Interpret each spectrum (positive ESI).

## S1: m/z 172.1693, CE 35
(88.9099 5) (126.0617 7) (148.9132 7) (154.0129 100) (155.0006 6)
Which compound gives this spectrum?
Tentative composition C10H22NO+. Much of the strong signal is not assigned to this ion. The spectrum may be mixed. It comes off at 6.0 min.

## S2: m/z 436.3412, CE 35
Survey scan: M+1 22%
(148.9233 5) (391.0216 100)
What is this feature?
Tentative composition C26H46NO4+. A better scan would help confirm this. Much of the strong signal is not assigned to this ion. It comes off at 5.7 min.

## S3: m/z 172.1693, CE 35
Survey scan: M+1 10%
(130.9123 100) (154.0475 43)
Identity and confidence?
Tentative composition C10H22NO+. Much of the strong signal is not assigned to this ion. It comes off at 5.6 min.

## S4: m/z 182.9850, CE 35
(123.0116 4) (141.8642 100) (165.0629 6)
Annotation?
Reads as inorganic or metal-containing ion. It comes off at 5.8 min.

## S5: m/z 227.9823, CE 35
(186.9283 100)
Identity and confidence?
Reads as inorganic or metal-containing ion. A better scan would help confirm this. It comes off at 6.1 min.

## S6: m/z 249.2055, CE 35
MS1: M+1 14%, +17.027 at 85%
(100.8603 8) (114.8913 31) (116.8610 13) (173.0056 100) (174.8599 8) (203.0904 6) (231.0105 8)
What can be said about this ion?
The ion is C13H29O4+. A better scan would help confirm this. Much of the strong signal is not assigned to this ion. It comes off at 5.9 min.

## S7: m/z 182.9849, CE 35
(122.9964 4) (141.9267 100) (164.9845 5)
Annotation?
Reads as inorganic or metal-containing ion. It comes off at 5.4 min.

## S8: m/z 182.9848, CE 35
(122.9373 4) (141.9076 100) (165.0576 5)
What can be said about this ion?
Reads as inorganic or metal-containing ion. The spectrum may be mixed. It comes off at 6.7 min.

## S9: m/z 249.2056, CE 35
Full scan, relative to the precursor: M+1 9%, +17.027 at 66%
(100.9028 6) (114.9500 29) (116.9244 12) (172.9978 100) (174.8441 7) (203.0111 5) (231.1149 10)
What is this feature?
The ion is C13H29O4+. A better scan would help confirm this. Much of the strong signal is not assigned to this ion. It comes off at 5.5 min.

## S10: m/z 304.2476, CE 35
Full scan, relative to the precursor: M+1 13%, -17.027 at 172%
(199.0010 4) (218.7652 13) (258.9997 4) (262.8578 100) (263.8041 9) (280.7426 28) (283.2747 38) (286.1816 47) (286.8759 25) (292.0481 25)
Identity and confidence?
Tentative composition C16H34NO4+. Another ion of the same compound would help confirm this. Much of the strong signal is not assigned to this ion. It comes off at 5.3 min.

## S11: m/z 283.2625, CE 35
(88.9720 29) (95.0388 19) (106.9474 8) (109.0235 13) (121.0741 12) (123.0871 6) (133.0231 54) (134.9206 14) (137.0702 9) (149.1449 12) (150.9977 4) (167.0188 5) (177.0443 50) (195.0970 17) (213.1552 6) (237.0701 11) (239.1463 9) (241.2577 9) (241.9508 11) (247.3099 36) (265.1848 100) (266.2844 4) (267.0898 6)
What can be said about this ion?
The ion is C18H35O2+. A better scan would help confirm this. Much of the strong signal is not assigned to this ion. It comes off at 6.3 min.

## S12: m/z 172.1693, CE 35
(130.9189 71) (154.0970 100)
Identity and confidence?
Tentative composition C10H22NO+. A better scan would help confirm this. Much of the strong signal is not assigned to this ion. The spectrum may be mixed. It comes off at 5.1 min.

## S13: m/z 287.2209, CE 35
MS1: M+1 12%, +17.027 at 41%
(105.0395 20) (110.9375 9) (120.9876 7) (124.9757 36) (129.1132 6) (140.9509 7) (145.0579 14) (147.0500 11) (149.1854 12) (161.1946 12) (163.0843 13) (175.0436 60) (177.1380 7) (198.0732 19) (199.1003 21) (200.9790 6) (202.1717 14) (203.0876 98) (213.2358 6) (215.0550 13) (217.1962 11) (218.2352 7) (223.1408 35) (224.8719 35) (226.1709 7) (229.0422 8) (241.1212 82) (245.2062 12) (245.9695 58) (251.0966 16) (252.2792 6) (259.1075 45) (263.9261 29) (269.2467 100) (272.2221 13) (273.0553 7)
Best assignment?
Tentative composition C16H31O4+. A better scan would help confirm this. Much of the strong signal is not assigned to this ion. It comes off at 5.2 min.

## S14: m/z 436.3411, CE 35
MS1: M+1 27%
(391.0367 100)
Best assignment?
Tentative composition C26H46NO4+. A better scan would help confirm this. Much of the strong signal is not assigned to this ion. It comes off at 6.5 min.

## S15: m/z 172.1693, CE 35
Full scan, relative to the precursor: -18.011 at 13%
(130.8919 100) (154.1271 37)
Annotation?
Tentative composition C10H22NO+. A better scan would help confirm this. Much of the strong signal is not assigned to this ion. It comes off at 6.4 min.

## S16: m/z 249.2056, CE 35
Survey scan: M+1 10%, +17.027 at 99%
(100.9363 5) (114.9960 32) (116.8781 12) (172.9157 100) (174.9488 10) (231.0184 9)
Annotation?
The ion is C13H29O4+. A better scan would help confirm this. Much of the strong signal is not assigned to this ion. It comes off at 6.4 min.

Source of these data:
Listed for the study as a whole: Petroselinum crispum, blank sample
Acquired on: LTQ-FT (Thermo Fisher Scientific)
This injection: tissue: shoot; treatment: greenhouse grown; cultivar: Paramount; organism: Petroselinum crispum
Title: LC-MS analysis of parsley
